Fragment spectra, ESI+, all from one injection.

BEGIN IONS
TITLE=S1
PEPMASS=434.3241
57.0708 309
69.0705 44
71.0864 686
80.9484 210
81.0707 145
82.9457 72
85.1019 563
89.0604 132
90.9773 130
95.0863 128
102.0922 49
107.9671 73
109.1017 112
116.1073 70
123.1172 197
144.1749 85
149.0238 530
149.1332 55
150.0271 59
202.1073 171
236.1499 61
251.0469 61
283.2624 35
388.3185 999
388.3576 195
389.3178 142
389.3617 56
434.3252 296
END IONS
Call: Tentative formulas, best first: C24H45NNaO4+ (score 0.09, explains 73%). Low-mass fragments fit 149.1332 C11H17+, 144.1749 C9H22N+, 116.1073 C6H14NO+, 109.1017 C8H13+, 95.0863 C7H11+, 89.0604 C4H9O2+, 85.1019 C6H13+, 81.0707 C6H9+, 71.0864 C5H11+, 57.0708 C4H9+. Elutes at 7.0 min.

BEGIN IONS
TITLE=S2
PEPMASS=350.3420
57.0708 23 C4H9+
69.0707 31 C5H9+
71.0863 19 C5H11+
80.9486 26
81.0707 30 C6H9+
82.9457 18
83.0862 31 C6H11+
84.0815 17 C5H10N+
85.1018 13 C6H13+
86.0971 232 C5H12N+
90.9773 153
95.0861 42 C7H11+
97.1018 35 C7H13+
107.9673 15
109.1017 31 C8H13+
111.1171 19 C8H15+
112.0762 141 C6H10NO+
121.1018 15 C9H13+
123.1173 27
133.1039 12
135.1175 18 C10H15+
139.0869 31
154.1227 26 C9H16NO+ (C14H28 lost)
164.9202 15
168.1382 24 C10H18NO+ (C13H26 lost)
171.1204 22
182.1544 21 C11H20NO+ (C12H24 lost)
350.3421 999 C23H44NO+ (precursor)
END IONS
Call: Likely the lipid FA 18:1 amide of piperidine (C23H43NO, [M+H]+). Confidence 0.81. Elutes at 7.0 min.

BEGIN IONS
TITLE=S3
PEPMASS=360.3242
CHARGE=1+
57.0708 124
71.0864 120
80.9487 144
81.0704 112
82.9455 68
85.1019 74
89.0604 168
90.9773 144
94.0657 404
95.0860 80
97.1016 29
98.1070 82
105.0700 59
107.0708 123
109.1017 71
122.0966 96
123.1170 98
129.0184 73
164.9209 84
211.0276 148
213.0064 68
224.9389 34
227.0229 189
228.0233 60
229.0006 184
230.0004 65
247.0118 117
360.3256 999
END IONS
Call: Ion formula C22H43NNaO+; adduct and structure open. This ion alone may not settle the call. Elutes at 7.0 min.

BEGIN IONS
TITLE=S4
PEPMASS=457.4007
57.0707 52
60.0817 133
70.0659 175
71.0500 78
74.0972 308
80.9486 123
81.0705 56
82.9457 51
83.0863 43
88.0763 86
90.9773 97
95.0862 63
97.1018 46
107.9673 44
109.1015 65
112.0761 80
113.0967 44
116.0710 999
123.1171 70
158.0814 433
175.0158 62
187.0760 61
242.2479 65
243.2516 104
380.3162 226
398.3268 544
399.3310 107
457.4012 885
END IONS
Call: Tentative formulas, best first: C26H53N2O4+ (score 0.36, explains 80%). Low-mass fragments fit 116.0710 C5H10NO2+, 112.0761 C6H10NO+, 109.1015 C8H13+, 95.0862 C7H11+, 88.0763 C4H10NO+, 81.0705 C6H9+, 74.0972 C4H12N+, 71.0500 C4H7O+, 70.0659 C4H8N+, 60.0817 C3H10N+, 57.0707 C4H9+. Often a marker: 70.0659 (proline immonium); isomers are possible. Elutes at 7.0 min.

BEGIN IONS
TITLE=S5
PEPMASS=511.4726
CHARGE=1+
55.0550 48 C4H7+
57.0708 739 C4H9+
69.0707 54 C5H9+
71.0863 999 C5H11+
80.9485 108
81.0705 58 C6H9+
82.9458 46
83.0862 55 C6H11+
85.1019 796 C6H13+
89.0604 150
90.9773 155
95.0862 68 C7H11+
97.1017 69 C7H13+
99.1173 115 C7H15+
101.0602 477 C5H9O2+
109.1015 57 C8H13+
111.0445 340 C6H7O2+
113.1329 71 C8H17+
123.1172 89
129.0549 694 C6H9O3+
133.0863 102
147.0654 602 C6H11O4+
177.1276 66 C12H17O+
202.1077 50
212.2375 186
273.0884 54
336.2898 71
471.1949 50
END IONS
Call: Ion formula C32H63O4+; adduct and structure open. Class: Fatty Acyls. A better scan would help confirm this. Confidence 0.96. Elutes at 7.0 min.

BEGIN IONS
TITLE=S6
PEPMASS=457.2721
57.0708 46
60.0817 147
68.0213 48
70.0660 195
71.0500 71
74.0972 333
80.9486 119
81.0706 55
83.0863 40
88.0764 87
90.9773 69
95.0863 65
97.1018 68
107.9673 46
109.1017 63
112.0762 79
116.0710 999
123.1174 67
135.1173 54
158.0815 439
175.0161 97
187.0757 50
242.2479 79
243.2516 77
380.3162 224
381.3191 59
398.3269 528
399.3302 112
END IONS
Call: Low-mass fragments fit 135.1173 C10H15+, 116.0710 C5H10NO2+, 112.0762 C6H10NO+, 109.1017 C8H13+, 97.1018 C7H13+, 95.0863 C7H11+, 88.0764 C4H10NO+, 81.0706 C6H9+, 74.0972 C4H12N+, 71.0500 C4H7O+, 70.0660 C4H8N+, 60.0817 C3H10N+. Often a marker: 70.0660 (proline immonium); isomers are possible. Elutes at 7.1 min.

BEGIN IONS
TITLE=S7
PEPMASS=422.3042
57.0708 79 C4H9+
69.0707 75 C5H9+
71.0863 121 C5H11+
80.9486 59
81.0706 363 C6H9+
83.0863 73 C6H11+
85.1018 71 C6H13+
93.0704 51 C7H9+
95.0862 263 C7H11+
97.1017 50 C7H13+
107.0859 81 C8H11+
109.1016 184 C8H13+
121.1017 104 C9H13+
123.1171 124
135.1172 99 C10H15+
137.1325 73 C10H17+
147.1170 56 C11H15+
149.0241 95
149.1325 91 C11H17+
150.0267 68
163.1483 50 C12H19+
165.0913 999 C10H13O2+
179.1069 56 C11H15O2+
205.1226 164
253.0436 71
376.2888 55
394.2995 345
395.3009 55
END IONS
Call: Tentative composition C23H45KNO3+. This ion alone may not settle the call. Confidence 0.73. Elutes at 7.1 min.

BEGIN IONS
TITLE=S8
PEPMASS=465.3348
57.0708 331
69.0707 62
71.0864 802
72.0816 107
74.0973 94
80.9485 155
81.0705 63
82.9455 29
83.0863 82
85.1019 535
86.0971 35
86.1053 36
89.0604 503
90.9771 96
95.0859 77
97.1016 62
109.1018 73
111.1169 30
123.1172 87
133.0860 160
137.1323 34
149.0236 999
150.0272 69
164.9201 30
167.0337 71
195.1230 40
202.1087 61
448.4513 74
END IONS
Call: Low-mass fragments fit 109.1018 C8H13+, 97.1016 C7H13+, 95.0859 C7H11+, 89.0604 C4H9O2+, 85.1019 C6H13+, 83.0863 C6H11+, 81.0705 C6H9+, 74.0973 C4H12N+, 72.0816 C4H10N+, 71.0864 C5H11+, 69.0707 C5H9+, 57.0708 C4H9+. Often a marker: 89.0604 (polyethylene glycol unit); isomers are possible. Elutes at 7.1 min.

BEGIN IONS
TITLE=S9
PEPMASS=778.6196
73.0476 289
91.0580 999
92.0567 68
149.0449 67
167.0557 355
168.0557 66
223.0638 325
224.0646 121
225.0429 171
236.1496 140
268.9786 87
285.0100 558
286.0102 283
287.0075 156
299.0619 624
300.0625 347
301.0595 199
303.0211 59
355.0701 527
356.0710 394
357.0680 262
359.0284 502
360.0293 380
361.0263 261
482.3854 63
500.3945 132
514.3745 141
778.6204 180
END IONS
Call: Low-mass fragments fit 168.0557 C10H6N3+. Elutes at 7.1 min.

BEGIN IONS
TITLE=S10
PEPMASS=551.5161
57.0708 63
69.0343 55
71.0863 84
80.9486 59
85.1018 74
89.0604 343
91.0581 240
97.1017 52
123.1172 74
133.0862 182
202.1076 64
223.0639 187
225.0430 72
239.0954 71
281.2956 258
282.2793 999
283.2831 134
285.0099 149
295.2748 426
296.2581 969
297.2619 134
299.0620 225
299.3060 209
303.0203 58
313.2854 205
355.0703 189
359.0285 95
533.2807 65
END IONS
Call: Low-mass fragments fit 97.1017 C7H13+, 89.0604 C4H9O2+, 85.1018 C6H13+, 71.0863 C5H11+, 69.0343 C4H5O+, 57.0708 C4H9+. Often a marker: 89.0604 (polyethylene glycol unit); isomers are possible. Elutes at 7.1 min.

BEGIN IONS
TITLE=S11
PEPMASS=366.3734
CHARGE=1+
57.0708 595 C4H9+
67.0551 221 C5H7+
69.0707 572 C5H9+
71.0863 495 C5H11+
80.9486 307
81.0706 709 C6H9+
83.0862 977 C6H11+
85.1018 388 C6H13+
95.0861 919 C7H11+
97.0653 219 C6H9O+
97.1017 999 C7H13+
100.0762 200 C5H10NO+
107.0860 236 C8H11+
109.1016 709 C8H13+
111.0809 233 C7H11O+
111.1172 556 C8H15+
114.0918 263 C6H12NO+
121.1014 482 C9H13+
123.1172 452
125.0963 177 C8H13O+
135.1171 520 C10H15+
137.1326 199 C10H17+
149.1326 365 C11H17+
163.1484 216 C12H19+
197.0600 498
253.0426 210
284.2948 320 C18H38NO+ (C6H10 lost)
366.3728 522 C24H48NO+ (precursor)
END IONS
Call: Likely formula C24H47NO ([M+H]+, ion C24H48NO+). Class: Fatty Acyls. Confidence 0.93. Elutes at 7.1 min.

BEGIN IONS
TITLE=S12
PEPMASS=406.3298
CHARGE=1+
98.1086 26
360.3238 999 C22H43NNaO+ (CH2O2 lost)
361.3268 198
406.3298 226 C23H45NNaO3+ (precursor)
END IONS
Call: Tentative composition C23H45NNaO3+. A better scan would help confirm this. Confidence 0.77. Elutes at 7.1 min.
Possible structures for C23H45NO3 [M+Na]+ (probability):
Serinolamide A, CCCCCCCCCCCCCC=CCCC(=O)N(C)C(CO)COC, p=19%
11-(dodecanoylamino)undecanoic acid, CCCCCCCCCCCC(=O)NCCCCCCCCCCC(=O)O, p=3%
not listed, p=78%

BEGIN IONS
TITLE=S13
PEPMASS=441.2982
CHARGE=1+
57.0706 16 C4H9+
59.0612 15
69.0707 15 C5H9+
71.0863 13 C5H11+
80.9486 63
81.0704 58 C6H9+
84.0815 21
90.9771 39
95.0862 21 C7H11+
98.1092 18
101.0601 13 C5H9O2+
102.0918 145
107.9674 14
109.1014 20 C8H13+
123.1172 114
129.0544 14 C6H9O3+
171.0059 109
189.0164 42 C8H6NaO4+
202.1073 84
203.0471 14
220.9355 14
284.1862 18
302.1972 16
311.2952 21 C20H39O2+ (C6H3NaO2 lost)
315.1570 276 C17H24NaO4+ (C9H18 lost)
316.1600 21
368.3521 40
441.2976 999 C26H42NaO4+ (precursor)
END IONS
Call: [M+Na]+ of C26H42O4; a weak lead is Diisononyl phthalate, CC(C)CCCCCCOC(=O)c1ccccc1C(=O)OCCCCCCC(C)C or something close to it. Confidence 0.51. Elutes at 7.1 min.
Possible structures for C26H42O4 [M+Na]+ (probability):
Diisononyl phthalate, CC(C)CCCCCCOC(=O)c1ccccc1C(=O)OCCCCCCC(C)C, p=51%
Dinonyl phthalate, CCCCCCCCCOC(=O)c1ccccc1C(=O)OCCCCCCCCC, p=6%
Bis(3,5,5-trimethylhexyl) phthalate, CC(CCOC(=O)c1ccccc1C(=O)OCCC(C)CC(C)(C)C)CC(C)(C)C, p=6%
bis(2,4-dimethylheptyl) benzene-1,2-dicarboxylate, CCCC(C)CC(C)COC(=O)c1ccccc1C(=O)OCC(C)CC(C)CCC, p=3%
not listed, p=34%

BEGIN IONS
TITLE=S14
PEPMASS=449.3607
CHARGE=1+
50.0406 10
51.0157 6
57.0706 35 C4H9+
71.0865 45 C5H11+
72.0896 8
80.9484 32
85.1018 43 C6H13+
86.1052 7
89.0601 8
90.9771 10
95.0861 10 C7H11+
98.1041 28
98.1107 16
123.1168 6
149.0238 71
150.0267 22
294.9876 7
318.9726 6
337.2346 124 C18H34NaO4+ (C8H16 lost)
338.2393 8
346.3602 7
449.3604 999 C26H50NaO4+ (precursor)
END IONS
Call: Tentative composition C26H50NaO4+. Confidence 0.65. Elutes at 7.1 min.
Possible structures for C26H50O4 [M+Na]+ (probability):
bis (2ethylhexyl) sebacate, CCCCC(CC)COC(=O)CCCCCCCCC(=O)OCC(CC)CCCC, p=8%
bis(6-methylheptyl) decanedioate, CC(C)CCCCCOC(=O)CCCCCCCCC(=O)OCCCCCC(C)C, p=6%
Dioctyl sebacate, CCCCCCCCOC(=O)CCCCCCCCC(=O)OCCCCCCCC, p=5%
not listed, p=81%

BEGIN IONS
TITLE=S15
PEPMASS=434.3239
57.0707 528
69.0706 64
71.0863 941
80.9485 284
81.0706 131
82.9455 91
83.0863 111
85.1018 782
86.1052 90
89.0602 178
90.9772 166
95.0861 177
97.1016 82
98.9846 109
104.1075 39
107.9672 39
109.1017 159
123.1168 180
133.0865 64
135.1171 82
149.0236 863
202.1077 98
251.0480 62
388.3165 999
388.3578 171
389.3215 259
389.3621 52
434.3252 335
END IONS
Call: Low-mass fragments fit 135.1171 C10H15+, 133.0865 C6H13O3+, 109.1017 C8H13+, 97.1016 C7H13+, 95.0861 C7H11+, 89.0602 C4H9O2+, 85.1018 C6H13+, 83.0863 C6H11+, 81.0706 C6H9+, 71.0863 C5H11+, 69.0706 C5H9+, 57.0707 C4H9+. Often a marker: 89.0602 (polyethylene glycol unit); isomers are possible. Elutes at 7.2 min.

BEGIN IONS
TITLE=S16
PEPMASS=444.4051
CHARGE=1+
57.0707 99 C4H9+
60.0565 58
60.0816 88
71.0863 184 C5H11+
73.0292 21
73.0477 23
80.9487 49
81.0705 21
89.0605 52
90.9773 64
91.0580 111
95.0862 22
98.1048 57
116.0709 170
121.1016 93 C9H13+
123.1173 27
139.1120 258 C9H15O+
158.0818 85 C7H12NO3+
167.0562 64
177.1278 80 C12H17O+
185.1180 60 C10H17O3+
203.1280 999 C10H19O4+
204.1314 46
281.1539 28
359.0291 121
366.3001 24
384.3115 89
385.3155 21
END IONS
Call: Tentative composition C26H54NO4+. Class: Fatty Acyls. A better scan would help confirm this. Confidence 0.70. Elutes at 7.2 min.
Possible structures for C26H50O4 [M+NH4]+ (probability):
Dioctyl sebacate, CCCCCCCCOC(=O)CCCCCCCCC(=O)OCCCCCCCC, p=22%
not listed, p=78%

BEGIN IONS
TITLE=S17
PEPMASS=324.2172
57.0708 253 C4H9+
64.9782 299
67.0548 100 C5H7+
69.0707 318 C5H9+
71.0863 251 C5H11+
80.9485 999
81.0705 388 C6H9+
82.9457 192
83.0862 362 C6H11+
85.0652 152 C5H9O+
85.1018 146 C6H13+
86.0970 143
90.9772 148
95.0861 592 C7H11+
96.0893 109
97.1017 384 C7H13+
107.0857 116 C8H11+
107.9675 198
109.1016 427 C8H13+
111.1174 172 C8H15+
115.0756 105 C6H11O2+
121.1014 176 C9H13+
123.1171 325
135.1170 177 C10H15+ (C8H15NO4 lost)
137.1325 125 C10H17+ (C8H13NO4 lost)
149.0238 315 C8H5O3+ (C10H25NO lost)
252.9480 204
270.9589 280
END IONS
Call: Tentative composition C18H30NO4+. Confidence 0.60. Elutes at 7.2 min.

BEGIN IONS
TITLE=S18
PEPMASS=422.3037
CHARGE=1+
57.0708 446 C4H9+
69.0707 187 C5H9+
71.0863 494 C5H11+
80.9485 446
81.0704 288 C6H9+
82.9455 142
83.0862 220 C6H11+
85.1018 353 C6H13+
89.0603 268
90.9773 210
95.0860 354 C7H11+
97.1017 234 C7H13+
109.1017 413 C8H13+
111.1172 149 C8H15+
121.1013 189 C9H13+
123.1170 284
133.0863 162
137.1327 143 C10H17+
149.0239 285
150.0271 201
151.0286 154
165.0915 149 C10H13O2+
253.0424 817
309.1054 142
339.2324 139 C18H36KO3+ (C5H9N lost)
376.2873 206
394.2994 999
395.3022 170
END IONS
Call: Ion formula C23H45KNO3+; adduct and structure open. This ion alone may not settle the call. Confidence 0.95. Elutes at 7.3 min.

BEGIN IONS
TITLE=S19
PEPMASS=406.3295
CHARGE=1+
98.1057 29
360.3236 999 C22H43NNaO+ (CH2O2 lost)
361.3270 221
406.3291 201 C23H45NNaO3+ (precursor)
END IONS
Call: Tentative composition C23H45NNaO3+. Confidence 0.52. Elutes at 7.3 min.
Possible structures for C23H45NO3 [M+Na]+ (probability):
Serinolamide A, CCCCCCCCCCCCCC=CCCC(=O)N(C)C(CO)COC, p=26%
not listed, p=74%

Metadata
Species: Mus musculus
Mass spectrometer: Q Exactive Plus
Sample: treatment: imidacloprid; material: cells; strain: Neuro-2a
Title: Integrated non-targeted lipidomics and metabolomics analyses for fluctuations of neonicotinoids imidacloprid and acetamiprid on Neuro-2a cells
